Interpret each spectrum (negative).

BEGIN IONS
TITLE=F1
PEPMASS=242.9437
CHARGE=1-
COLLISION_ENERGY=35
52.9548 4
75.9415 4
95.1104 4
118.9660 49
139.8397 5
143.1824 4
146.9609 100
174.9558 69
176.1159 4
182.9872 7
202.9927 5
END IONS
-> Likely inorganic or metal-containing ion. A better scan would help confirm this. Confidence 0.78. It comes off at 536 s.

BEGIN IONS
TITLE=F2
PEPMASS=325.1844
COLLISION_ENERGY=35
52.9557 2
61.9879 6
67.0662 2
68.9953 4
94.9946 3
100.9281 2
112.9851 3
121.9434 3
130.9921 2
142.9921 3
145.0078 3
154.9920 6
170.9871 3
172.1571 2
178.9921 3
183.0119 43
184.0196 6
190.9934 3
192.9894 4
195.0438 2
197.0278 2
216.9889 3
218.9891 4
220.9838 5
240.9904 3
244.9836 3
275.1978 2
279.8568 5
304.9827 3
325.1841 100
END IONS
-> Tentative composition C18H29O3S-. Likely class: Benzene and substituted derivatives. Confidence 0.78. It comes off at 536 s.
Annotated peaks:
  325.1841: precursor
  197.0278: C9H9O3S-
  184.0196: C8H8O3S-•
  183.0119: C8H7O3S-

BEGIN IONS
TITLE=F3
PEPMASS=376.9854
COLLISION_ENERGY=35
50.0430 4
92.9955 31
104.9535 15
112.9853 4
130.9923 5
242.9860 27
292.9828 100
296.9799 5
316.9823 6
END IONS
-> Likely inorganic or metal-containing ion. Confidence 0.80. It comes off at 536 s.

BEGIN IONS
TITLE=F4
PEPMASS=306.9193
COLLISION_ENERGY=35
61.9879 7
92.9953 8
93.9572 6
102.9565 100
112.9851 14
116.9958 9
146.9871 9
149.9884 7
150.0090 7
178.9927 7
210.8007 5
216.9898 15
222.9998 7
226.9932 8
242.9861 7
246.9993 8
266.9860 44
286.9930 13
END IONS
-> Likely inorganic or metal-containing ion. Confidence 0.80. The spectrum may be mixed. It comes off at 536 s.

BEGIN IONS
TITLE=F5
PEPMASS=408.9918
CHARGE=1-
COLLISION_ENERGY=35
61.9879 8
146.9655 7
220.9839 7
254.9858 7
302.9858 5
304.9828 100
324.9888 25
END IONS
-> Likely inorganic or metal-containing ion. Confidence 0.80. It comes off at 537 s.

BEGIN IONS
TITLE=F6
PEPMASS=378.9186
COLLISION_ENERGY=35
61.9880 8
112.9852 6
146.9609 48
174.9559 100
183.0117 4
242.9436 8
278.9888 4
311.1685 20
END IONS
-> Likely inorganic or metal-containing ion. Confidence 0.80. It comes off at 538 s.

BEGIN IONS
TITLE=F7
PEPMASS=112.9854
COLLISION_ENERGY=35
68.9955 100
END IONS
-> Likely Trifluoroacetic acid, O=C(O)C(F)(F)F (C2HF3O2, [M-H]-). Confidence 0.81. It comes off at 538 s.
Annotated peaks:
  68.9955: CF3- loss of CO2
Structure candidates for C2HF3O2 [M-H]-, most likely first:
  Trifluoroacetic acid, O=C(O)C(F)(F)F: 81%
  none of these: 19%

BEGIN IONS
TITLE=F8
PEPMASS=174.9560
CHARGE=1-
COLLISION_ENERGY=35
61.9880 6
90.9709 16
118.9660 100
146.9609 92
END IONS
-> Probably not a sample metabolite as such: calcium adduct ion, CaC3H3O6-. Confidence 0.89. It comes off at 538 s.

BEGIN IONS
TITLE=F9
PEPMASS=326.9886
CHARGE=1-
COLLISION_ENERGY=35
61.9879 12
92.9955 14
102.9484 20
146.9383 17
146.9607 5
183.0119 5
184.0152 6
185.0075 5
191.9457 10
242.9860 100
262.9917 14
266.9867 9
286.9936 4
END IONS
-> Likely inorganic or metal-containing ion. Confidence 0.80. It comes off at 539 s.

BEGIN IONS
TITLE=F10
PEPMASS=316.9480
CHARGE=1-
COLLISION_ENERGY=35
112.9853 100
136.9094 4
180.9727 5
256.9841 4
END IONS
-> Likely inorganic or metal-containing ion. Confidence 0.80. It comes off at 539 s.

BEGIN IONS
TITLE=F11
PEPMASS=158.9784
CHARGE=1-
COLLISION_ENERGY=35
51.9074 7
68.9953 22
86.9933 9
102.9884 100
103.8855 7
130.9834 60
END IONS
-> Probably not a sample metabolite as such: magnesium adduct ion, MgC3H3O6-. Confidence 0.86. It comes off at 539 s.

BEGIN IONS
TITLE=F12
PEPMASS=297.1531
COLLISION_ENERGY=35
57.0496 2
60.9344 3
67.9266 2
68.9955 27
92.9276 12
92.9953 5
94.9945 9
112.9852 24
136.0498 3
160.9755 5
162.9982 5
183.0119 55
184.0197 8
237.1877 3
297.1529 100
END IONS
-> Composition C16H25O3S-; not identified further. A better scan would help confirm this. The spectrum may be mixed. It comes off at 539 s.

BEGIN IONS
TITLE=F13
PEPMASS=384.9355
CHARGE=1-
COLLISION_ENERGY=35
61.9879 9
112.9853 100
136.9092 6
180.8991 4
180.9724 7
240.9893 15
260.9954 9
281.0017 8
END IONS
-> Probably not a sample metabolite as such: salt cluster ion, C6O6F9Na2-. Confidence 0.96. The spectrum may be mixed. It comes off at 540 s.

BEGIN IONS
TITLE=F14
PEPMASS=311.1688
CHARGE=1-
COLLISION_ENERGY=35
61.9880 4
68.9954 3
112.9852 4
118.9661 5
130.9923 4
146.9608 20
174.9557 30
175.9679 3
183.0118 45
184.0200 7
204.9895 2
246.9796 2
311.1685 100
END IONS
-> Tentative composition C17H27O3S-. The call may need more than this one scan. It comes off at 540 s.

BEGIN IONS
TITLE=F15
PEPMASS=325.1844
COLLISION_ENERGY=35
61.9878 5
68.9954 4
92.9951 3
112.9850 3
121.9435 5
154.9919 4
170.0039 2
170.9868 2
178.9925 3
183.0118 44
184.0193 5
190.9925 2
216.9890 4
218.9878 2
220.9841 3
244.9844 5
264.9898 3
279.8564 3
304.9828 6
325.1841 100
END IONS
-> Composition C18H29O3S-; not identified further. Likely class: Benzene and substituted derivatives. A better scan would help confirm this. Confidence 0.90. It comes off at 541 s.
Annotated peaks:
  325.1841: precursor
  184.0193: C8H8O3S-•
  183.0118: C8H7O3S-

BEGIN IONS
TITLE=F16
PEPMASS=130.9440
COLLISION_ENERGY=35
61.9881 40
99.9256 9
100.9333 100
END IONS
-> Likely inorganic or metal-containing ion. Confidence 0.80. It comes off at 541 s.

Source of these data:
Sample origin: Vibrio cholerae
Instrument: Thermo Fusion Orbitrap
Method: rp neg
Strain: N16961 background
Material: bacterial cells
This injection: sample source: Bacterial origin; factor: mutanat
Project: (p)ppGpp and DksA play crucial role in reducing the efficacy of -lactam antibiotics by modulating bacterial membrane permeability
